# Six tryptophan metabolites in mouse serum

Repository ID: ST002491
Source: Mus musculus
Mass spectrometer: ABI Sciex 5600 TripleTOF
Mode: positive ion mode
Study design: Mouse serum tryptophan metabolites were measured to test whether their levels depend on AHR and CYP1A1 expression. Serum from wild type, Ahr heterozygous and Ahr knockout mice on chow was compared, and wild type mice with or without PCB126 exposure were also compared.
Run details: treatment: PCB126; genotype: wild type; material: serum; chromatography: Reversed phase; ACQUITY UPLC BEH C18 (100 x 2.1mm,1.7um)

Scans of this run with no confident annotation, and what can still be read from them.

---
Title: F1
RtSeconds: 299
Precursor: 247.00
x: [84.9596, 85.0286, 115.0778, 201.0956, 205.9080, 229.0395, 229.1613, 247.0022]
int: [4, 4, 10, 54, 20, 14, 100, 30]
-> Reads as inorganic or metal-containing ion. This scan alone may not settle the call.

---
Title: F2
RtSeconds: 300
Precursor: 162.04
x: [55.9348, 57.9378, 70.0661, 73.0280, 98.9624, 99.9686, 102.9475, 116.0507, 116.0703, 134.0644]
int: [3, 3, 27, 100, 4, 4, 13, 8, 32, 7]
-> Unassigned.

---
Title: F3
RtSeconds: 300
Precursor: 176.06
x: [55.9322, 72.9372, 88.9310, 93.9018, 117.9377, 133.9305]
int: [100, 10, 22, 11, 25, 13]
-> Reads as inorganic or metal-containing ion.

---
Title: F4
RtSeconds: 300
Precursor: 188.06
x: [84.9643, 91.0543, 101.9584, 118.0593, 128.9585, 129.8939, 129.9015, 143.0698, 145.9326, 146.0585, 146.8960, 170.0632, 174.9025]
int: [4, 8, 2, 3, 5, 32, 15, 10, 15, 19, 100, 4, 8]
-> Reads as inorganic or metal-containing ion. This scan alone may not settle the call.

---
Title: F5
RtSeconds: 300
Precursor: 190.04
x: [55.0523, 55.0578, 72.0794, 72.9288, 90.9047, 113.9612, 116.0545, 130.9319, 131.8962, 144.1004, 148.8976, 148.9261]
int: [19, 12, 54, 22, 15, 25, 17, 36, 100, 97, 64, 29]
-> Reads as inorganic or metal-containing ion. This scan alone may not settle the call.

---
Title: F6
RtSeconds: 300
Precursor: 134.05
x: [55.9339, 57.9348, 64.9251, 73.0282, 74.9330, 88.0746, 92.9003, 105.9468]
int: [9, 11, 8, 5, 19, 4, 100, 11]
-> Reads as inorganic or metal-containing ion.

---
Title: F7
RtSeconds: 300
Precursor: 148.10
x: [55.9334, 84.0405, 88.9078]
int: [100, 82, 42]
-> Reads as inorganic or metal-containing ion. This scan alone may not settle the call.

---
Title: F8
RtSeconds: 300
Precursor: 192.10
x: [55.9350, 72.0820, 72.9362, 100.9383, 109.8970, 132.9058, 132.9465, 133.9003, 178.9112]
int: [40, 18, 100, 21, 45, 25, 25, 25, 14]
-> Reads as inorganic or metal-containing ion. This scan alone may not settle the call.
